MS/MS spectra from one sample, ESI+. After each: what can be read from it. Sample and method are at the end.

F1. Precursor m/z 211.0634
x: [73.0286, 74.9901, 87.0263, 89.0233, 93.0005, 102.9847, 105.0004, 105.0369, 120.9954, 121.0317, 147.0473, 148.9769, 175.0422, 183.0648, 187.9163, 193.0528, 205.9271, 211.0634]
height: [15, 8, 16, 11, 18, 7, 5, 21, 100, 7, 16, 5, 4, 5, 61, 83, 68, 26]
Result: Ion C7H15O5S+, likely [M+H]+ of C7H14O5S; structure open. Observed at 4.4 min.
Assigned peaks: 73.0286 = C3H5O2+ | 74.9901 = C2H3OS+ | 87.0263 = C4H7S+ | 89.0233 = C3H5O3+ | 93.0005 = C2H5O2S+ | 102.9847 = C3H3O2S+ | 105.0004 = C3H5O2S+ | 105.0369 = C4H9OS+ | 120.9954 = C3H5O3S+ | 121.0317 = C4H9O2S+ | 147.0473 = C6H11O2S+ | 175.0422 = C7H11O3S+ | 193.0528 = C7H13O4S+ | 211.0634 = C7H15O5S+ (precursor)

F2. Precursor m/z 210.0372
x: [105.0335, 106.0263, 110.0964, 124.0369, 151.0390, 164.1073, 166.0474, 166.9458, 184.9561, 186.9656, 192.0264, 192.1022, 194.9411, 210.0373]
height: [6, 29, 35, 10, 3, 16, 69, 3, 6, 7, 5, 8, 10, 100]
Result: Ion C7H9NNaO5+, likely [M+Na]+ of C7H9NO5; structure open. Observed at 4.4 min.
Assigned peaks: 105.0335 = C7H5O+ | 106.0263 = C4H5NNaO+ | 124.0369 = C4H7NNaO2+ | 166.0474 = C6H9NNaO3+ | 192.0264 = C7H7NNaO4+ | 210.0373 = C7H9NNaO5+ (precursor)

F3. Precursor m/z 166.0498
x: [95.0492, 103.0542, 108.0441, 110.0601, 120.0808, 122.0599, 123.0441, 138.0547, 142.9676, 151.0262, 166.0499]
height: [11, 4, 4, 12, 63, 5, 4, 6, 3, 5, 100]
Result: Ion C8H8NO3+, likely [M+H]+ of C8H7NO3; structure open. Observed at 4.4 min.

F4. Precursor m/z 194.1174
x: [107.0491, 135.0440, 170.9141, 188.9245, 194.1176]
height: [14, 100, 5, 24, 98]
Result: Tentatively (4-carboxyphenyl)methyl-trimethylazanium, C[N+](C)(C)Cc1ccc(C(=O)O)cc1 (C11H16NO2, [M]+). Observed at 4.4 min.
Assigned peaks: 107.0491 = C7H7O+ | 135.0440 = C8H7O2+ | 194.1176 = C11H16NO2+ (precursor)
Possible structures for C11H16NO2 [M]+ (probability): (4-carboxyphenyl)methyl-trimethylazanium, C[N+](C)(C)Cc1ccc(C(=O)O)cc1 0.52 | (3-carboxyphenyl)methyl-trimethylazanium, C[N+](C)(C)Cc1cccc(C(=O)O)c1 0.03 | none of these 0.45

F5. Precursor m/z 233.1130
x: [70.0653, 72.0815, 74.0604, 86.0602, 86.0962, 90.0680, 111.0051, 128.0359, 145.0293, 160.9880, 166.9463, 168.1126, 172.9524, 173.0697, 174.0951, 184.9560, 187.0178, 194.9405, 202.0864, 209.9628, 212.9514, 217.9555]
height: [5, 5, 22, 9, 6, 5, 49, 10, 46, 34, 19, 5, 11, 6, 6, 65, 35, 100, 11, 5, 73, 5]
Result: Likely inorganic or metal-containing ion. Observed at 4.5 min.

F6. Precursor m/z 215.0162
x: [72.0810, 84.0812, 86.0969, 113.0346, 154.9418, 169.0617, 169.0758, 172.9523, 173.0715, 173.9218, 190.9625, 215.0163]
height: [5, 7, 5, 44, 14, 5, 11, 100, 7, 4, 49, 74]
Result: Likely inorganic or metal-containing ion. Observed at 4.5 min.

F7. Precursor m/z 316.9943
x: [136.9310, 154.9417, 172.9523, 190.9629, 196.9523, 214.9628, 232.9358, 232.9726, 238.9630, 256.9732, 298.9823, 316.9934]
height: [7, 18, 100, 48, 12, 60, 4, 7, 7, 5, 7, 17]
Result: Likely inorganic or metal-containing ion. Observed at 4.5 min.

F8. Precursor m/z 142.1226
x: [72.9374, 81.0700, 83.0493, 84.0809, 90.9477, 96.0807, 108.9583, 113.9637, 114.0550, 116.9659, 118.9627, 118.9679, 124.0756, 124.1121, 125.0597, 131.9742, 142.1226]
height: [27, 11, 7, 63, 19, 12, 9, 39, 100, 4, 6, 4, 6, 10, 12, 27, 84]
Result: Composition C8H16NO+; not identified further. Observed at 4.5 min.

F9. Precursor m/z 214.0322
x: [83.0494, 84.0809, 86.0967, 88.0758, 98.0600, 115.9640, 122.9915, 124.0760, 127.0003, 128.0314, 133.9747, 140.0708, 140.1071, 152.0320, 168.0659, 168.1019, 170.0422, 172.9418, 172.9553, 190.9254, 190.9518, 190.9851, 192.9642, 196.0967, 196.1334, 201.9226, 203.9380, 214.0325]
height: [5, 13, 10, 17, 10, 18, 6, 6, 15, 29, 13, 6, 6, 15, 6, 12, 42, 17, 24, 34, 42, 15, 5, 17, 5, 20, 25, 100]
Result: Ion C6H9NNaO6+, likely [M+Na]+ of C6H9NO6; structure open. Observed at 4.6 min.

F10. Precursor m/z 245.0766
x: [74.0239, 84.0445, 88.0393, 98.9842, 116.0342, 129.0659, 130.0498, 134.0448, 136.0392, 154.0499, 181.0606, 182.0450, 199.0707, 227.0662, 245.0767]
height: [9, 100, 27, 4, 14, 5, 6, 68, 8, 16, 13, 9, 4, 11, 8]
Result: Tentatively PyroGlu-Asp, O=C(O)CC(NC(=O)C1CCC(=O)N1)C(=O)O or a related isomer (C9H12N2O6, [M+H]+). Observed at 4.6 min.
Assigned peaks: 74.0239 = C2H4NO2+ | 84.0445 = C4H6NO+ | 88.0393 = C3H6NO2+ | 116.0342 = C4H6NO3+ | 129.0659 = C5H9N2O2+ | 130.0498 = C5H8NO3+ | 134.0448 = C4H8NO4+ | 136.0392 = C7H6NO2+ | 154.0499 = C7H8NO3+ | 181.0606 = C8H9N2O3+ | 182.0450 = C8H8NO4+ | 199.0707 = C8H11N2O4+ | 227.0662 = C9H11N2O5+ | 245.0767 = C9H13N2O6+ (precursor)
Possible structures for C9H12N2O6 [M+H]+ (probability): PyroGlu-Asp, O=C(O)CC(NC(=O)C1CCC(=O)N1)C(=O)O 0.56 | none of these 0.44

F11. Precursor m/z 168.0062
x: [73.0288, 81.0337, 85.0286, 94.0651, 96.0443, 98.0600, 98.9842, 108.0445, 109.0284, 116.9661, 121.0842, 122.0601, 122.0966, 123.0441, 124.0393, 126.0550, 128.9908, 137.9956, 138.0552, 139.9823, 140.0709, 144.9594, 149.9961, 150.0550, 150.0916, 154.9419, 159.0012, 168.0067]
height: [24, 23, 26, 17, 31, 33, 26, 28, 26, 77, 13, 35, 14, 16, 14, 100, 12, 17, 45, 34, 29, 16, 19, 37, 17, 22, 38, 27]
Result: Losses from the precursor: H2O to 149.9961, CH2O to 137.9956. Small ions: 85.0286 C4H5O2+, 73.0288 C3H5O2+. Observed at 4.6 min.

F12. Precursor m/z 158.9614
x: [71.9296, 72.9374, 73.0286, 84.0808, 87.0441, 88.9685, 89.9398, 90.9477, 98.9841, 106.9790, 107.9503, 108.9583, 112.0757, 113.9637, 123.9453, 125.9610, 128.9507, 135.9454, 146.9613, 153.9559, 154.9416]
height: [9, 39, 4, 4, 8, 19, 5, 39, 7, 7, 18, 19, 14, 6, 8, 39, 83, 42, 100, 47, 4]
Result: Likely inorganic or metal-containing ion. Observed at 4.7 min.

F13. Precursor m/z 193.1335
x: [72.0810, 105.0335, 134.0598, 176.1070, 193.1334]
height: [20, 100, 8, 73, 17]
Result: Tentatively Aminobutyl benzamide, NCCCCNC(=O)c1ccccc1 (C11H16N2O, [M+H]+). Likely class: Benzene and substituted derivatives. Observed at 4.8 min.
Assigned peaks: 72.0810 = C4H10N+ | 105.0335 = C7H5O+ | 134.0598 = C8H8NO+ | 176.1070 = C11H14NO+ | 193.1334 = C11H17N2O+ (precursor)
Possible structures for C11H16N2O [M+H]+ (probability): Aminobutyl benzamide, NCCCCNC(=O)c1ccccc1 0.68 | none of these 0.32

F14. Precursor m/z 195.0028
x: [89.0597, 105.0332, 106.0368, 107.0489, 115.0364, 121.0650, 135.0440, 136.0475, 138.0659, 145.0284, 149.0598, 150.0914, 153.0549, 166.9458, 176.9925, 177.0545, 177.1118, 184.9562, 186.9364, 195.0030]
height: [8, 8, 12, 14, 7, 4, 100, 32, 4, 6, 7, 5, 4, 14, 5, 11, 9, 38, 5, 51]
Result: Likely calcium adduct ion: CaC7H9NOS+. Observed at 4.8 min.

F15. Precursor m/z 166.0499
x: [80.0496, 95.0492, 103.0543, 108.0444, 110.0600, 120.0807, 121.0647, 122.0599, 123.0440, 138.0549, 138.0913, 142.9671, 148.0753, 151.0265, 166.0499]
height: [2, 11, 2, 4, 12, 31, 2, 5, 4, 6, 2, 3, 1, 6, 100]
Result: Ion C8H8NO3+, likely [M+H]+ of C8H7NO3; structure open. Observed at 4.8 min.
Assigned peaks: 80.0496 = C5H6N+ | 95.0492 = C6H7O+ | 108.0444 = C6H6NO+ | 110.0600 = C6H8NO+ | 122.0599 = C7H8NO+ | 123.0440 = C7H7O2+ | 138.0549 = C7H8NO2+ | 151.0265 = C7H5NO3+• | 166.0499 = C8H8NO3+ (precursor)
Possible structures for C8H7NO3 [M+H]+ (probability): Coixol, COc1ccc2nc(O)oc2c1 0.46 | 5-methoxy-3H-1,3-benzoxazol-2-one, COc1ccc2oc(=O)[nH]c2c1 0.11 | none of these 0.43

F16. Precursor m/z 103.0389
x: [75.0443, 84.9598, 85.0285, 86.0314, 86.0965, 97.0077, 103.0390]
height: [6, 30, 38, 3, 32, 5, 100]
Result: Losses from the precursor: H2O to 85.0285, CO to 75.0443. Small ions: 85.0285 C4H5O2+, 75.0443 C3H7O2+. Observed at 4.8 min.

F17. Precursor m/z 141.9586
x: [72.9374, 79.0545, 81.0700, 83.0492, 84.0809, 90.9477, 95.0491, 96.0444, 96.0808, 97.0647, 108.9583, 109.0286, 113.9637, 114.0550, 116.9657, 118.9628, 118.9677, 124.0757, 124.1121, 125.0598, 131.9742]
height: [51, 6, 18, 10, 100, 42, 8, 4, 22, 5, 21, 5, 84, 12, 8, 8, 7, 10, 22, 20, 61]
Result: Likely inorganic or metal-containing ion. Observed at 4.8 min.

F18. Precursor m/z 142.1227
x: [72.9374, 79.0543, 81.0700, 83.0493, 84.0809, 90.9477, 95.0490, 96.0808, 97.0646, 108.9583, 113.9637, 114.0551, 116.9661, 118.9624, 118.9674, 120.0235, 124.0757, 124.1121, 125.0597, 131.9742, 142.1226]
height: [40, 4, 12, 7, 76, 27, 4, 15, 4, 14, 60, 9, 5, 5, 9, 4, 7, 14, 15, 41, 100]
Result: Ion C8H16NO+, likely [M+H]+ of C8H15NO; structure open. Observed at 4.9 min.

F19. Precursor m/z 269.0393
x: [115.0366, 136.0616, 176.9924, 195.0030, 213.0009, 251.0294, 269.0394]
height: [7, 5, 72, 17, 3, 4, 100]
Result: Tentatively glycero-3-phospho-(1'-glycerol), O=P(O)(OCC(O)CO)OCC(O)CO (C6H15O8P, [M+Na]+). Observed at 4.9 min.
Assigned peaks: 115.0366 = C3H8NaO3+ | 176.9924 = C3H7NaO5P+ | 195.0030 = C3H9NaO6P+ | 251.0294 = C6H13NaO7P+ | 269.0394 = C6H15NaO8P+ (precursor)
Possible structures for C6H15O8P [M+Na]+ (probability): glycero-3-phospho-(1'-glycerol), O=P(O)(OCC(O)CO)OCC(O)CO 0.51 | bis(1,3-dihydroxypropan-2-yl) hydrogen phosphate, O=P(O)(OC(CO)CO)OC(CO)CO 0.07 | O=P(O)(OCC(O)CO)OC(CO)CO 0.04 | none of these 0.38

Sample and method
Organism: Solanum lycopersicum
Mass spectrometer: Q Exactive
Sample metadata: method: Scherzo column, positive ESI, Q Exactive; material: Roots; extract: methanol-water (1:1)
Project: Tomato Endophyte Positive Mode
Keywords: Tomato, Endophyte
Accession: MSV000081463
